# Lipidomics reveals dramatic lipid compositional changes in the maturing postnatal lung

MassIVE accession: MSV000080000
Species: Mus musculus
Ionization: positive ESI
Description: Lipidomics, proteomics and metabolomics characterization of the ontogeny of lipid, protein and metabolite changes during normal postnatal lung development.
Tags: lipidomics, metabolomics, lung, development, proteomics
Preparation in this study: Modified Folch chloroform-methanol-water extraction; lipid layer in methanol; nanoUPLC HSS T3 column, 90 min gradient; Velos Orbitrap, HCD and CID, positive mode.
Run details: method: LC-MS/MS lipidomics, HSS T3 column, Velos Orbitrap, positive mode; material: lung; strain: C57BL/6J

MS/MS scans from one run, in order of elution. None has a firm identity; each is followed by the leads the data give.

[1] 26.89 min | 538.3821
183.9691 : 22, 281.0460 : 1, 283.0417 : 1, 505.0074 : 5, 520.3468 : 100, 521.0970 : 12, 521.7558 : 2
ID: Tentative composition C27H57NO7P+. Some main peaks are unassigned, so the spectrum may be mixed.

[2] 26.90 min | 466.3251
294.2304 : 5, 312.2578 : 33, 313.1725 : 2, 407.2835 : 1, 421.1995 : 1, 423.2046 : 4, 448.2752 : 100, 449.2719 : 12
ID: Ion formula C23H49NO6P+; adduct and structure open. A better scan would help confirm this. Some main peaks are unassigned, so the spectrum may be mixed.

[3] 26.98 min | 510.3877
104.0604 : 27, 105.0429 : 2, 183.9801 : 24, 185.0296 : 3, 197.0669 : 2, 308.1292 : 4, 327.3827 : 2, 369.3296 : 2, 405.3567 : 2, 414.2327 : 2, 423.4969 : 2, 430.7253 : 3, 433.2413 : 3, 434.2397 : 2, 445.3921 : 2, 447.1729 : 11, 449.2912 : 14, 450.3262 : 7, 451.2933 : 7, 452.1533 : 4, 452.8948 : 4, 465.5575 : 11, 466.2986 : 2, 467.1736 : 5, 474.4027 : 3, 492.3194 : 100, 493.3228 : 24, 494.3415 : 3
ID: Ion formula C26H57NO6P+; adduct and structure open. A better scan would help confirm this. Some main peaks are unassigned, so the spectrum may be mixed.

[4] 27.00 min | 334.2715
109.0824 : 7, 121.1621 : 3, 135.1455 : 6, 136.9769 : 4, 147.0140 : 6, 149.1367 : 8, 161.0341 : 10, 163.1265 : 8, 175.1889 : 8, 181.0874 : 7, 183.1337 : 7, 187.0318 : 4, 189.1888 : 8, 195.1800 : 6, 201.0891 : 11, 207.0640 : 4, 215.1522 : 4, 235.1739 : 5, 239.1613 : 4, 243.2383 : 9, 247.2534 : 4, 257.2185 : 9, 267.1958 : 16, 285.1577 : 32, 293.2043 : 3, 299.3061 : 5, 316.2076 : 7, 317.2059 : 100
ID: Tentative composition C21H36NO2+. Some main peaks are unassigned, so the spectrum may be mixed.

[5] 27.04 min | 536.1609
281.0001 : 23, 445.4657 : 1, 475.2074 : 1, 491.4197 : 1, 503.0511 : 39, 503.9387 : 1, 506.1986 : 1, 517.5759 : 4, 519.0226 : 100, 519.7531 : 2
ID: Likely siloxane background ion. A better scan would help confirm this.

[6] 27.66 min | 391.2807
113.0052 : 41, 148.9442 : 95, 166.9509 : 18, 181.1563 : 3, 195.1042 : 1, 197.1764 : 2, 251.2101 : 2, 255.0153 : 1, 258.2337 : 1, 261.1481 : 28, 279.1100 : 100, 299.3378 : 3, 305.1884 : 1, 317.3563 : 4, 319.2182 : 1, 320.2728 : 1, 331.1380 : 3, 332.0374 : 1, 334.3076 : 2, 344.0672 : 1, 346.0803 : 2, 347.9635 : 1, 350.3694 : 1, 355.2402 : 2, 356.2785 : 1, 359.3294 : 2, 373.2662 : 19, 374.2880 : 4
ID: Tentative composition C24H39O4+. Some main peaks are unassigned, so the spectrum may be mixed.

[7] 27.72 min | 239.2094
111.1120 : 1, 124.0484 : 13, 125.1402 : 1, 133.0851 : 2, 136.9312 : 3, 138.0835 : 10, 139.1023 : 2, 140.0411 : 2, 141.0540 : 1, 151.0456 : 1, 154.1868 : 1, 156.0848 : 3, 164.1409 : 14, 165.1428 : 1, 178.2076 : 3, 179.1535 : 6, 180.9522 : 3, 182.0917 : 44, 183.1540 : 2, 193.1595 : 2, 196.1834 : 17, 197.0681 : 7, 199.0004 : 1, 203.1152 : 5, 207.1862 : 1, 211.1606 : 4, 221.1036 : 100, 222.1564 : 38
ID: Ion formula C14H27N2O+; adduct and structure open. A better scan would help confirm this. Some main peaks are unassigned, so the spectrum may be mixed.

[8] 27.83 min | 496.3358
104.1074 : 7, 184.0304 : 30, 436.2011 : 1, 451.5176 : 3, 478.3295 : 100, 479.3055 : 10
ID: Ion formula C24H51NO7P+; adduct and structure open.

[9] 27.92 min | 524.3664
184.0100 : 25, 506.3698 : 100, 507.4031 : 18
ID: Tentative composition C26H55NO7P+. Some main peaks are unassigned, so the spectrum may be mixed.

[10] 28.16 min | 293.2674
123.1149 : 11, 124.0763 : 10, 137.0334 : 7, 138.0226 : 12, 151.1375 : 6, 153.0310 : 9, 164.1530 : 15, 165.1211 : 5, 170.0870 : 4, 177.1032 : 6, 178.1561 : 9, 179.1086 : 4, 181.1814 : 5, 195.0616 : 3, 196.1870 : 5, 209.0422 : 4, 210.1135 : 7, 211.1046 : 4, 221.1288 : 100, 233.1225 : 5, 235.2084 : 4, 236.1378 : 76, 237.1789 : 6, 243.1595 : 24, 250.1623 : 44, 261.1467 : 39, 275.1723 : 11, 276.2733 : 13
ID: Ion formula C17H33N4+; adduct and structure open. A better scan would help confirm this. Some main peaks are unassigned, so the spectrum may be mixed.

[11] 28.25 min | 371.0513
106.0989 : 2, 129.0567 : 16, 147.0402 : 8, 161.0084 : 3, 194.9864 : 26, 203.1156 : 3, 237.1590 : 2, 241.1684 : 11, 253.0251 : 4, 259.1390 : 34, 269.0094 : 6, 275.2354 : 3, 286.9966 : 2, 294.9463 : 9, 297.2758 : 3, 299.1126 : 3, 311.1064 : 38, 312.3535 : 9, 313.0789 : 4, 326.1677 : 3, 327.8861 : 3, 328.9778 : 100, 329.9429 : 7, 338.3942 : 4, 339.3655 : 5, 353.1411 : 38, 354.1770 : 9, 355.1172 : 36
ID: Likely metal adduct ion. A better scan would help confirm this.

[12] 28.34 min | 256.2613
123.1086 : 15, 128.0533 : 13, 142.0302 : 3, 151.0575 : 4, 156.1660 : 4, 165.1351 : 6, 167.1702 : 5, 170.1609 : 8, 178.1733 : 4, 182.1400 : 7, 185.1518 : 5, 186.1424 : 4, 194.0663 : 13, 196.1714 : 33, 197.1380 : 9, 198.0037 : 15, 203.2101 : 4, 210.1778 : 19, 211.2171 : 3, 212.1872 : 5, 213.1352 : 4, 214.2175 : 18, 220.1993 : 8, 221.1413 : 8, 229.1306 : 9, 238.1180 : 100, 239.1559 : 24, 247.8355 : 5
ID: Tentative composition C16H34NO+. A better scan would help confirm this. Some main peaks are unassigned, so the spectrum may be mixed.

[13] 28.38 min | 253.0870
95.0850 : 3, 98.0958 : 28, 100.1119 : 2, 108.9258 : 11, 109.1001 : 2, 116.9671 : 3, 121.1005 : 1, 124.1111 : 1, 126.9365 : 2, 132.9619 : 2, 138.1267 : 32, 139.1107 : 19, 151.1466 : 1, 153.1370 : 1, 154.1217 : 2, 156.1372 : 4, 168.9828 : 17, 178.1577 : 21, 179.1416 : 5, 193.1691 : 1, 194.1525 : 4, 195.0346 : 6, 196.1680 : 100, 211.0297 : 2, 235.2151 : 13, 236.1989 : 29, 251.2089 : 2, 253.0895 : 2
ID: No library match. No formula scored well. Low-mass fragments fit 139.1107 C9H15O+.

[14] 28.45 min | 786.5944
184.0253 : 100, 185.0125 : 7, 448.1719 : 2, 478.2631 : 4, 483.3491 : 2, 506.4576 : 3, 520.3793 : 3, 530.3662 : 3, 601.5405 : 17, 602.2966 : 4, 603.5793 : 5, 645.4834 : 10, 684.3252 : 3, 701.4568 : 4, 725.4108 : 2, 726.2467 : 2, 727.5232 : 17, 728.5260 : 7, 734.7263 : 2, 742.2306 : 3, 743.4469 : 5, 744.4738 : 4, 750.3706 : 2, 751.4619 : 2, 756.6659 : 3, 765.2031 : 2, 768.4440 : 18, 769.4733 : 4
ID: Tentative composition C44H85NO8P+.

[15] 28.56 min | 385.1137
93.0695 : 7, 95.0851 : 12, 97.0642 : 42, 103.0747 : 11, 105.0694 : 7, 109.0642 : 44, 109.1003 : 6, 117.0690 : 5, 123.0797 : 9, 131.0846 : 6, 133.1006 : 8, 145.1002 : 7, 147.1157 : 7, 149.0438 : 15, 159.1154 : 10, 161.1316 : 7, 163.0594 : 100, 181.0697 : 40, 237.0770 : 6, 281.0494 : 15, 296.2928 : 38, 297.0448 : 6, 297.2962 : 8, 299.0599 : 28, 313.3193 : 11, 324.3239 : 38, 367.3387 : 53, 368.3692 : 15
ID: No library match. No formula scored well. Low-mass fragments fit 163.0594 C6H11O5+, 159.1154 C12H15+, 149.0438 C5H9O5+, 123.0797 C8H11O+, 109.0642 C7H9O+, 103.0747 C5H11O2+, 97.0642 C6H9O+, 95.0851 C7H11+.

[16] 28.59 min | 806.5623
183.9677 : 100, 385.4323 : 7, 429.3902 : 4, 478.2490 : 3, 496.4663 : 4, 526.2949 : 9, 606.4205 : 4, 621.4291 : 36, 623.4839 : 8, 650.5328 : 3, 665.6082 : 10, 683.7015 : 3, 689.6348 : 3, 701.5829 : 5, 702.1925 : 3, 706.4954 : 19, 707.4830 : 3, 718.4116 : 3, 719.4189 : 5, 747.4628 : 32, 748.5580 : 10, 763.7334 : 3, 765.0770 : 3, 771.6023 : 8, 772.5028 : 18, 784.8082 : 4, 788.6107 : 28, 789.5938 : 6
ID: Tentative composition C46H81NO8P+. Some main peaks are unassigned, so the spectrum may be mixed.

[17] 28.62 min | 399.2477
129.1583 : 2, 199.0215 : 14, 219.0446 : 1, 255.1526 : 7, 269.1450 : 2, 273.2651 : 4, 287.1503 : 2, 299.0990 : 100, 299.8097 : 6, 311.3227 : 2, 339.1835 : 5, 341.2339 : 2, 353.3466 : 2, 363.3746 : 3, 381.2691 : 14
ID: Ion formula C18H40O7P+; adduct and structure open. A better scan would help confirm this. Some main peaks are unassigned, so the spectrum may be mixed.

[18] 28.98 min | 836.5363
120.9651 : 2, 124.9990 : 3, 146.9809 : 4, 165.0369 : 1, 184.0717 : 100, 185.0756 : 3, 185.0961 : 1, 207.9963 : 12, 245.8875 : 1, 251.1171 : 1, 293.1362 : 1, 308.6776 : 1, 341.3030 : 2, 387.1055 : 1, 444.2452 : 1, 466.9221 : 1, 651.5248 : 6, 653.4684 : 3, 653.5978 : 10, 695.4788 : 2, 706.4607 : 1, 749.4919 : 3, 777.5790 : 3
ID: [M+H]+ of C46H78NO10P; a weak lead is CCCc1oc(CCCCCCCCC(=O)OCC(COP(=O)([O-])OCC[N+](C)(C)C)OC(=O)CCCC=CCC=CCC=CCC=CCCCCCO)c(C)c1C or something close to it.

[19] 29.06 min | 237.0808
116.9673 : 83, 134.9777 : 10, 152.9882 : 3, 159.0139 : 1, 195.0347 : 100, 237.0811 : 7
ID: Likely calcium adduct ion: CaC8H21O3S+.
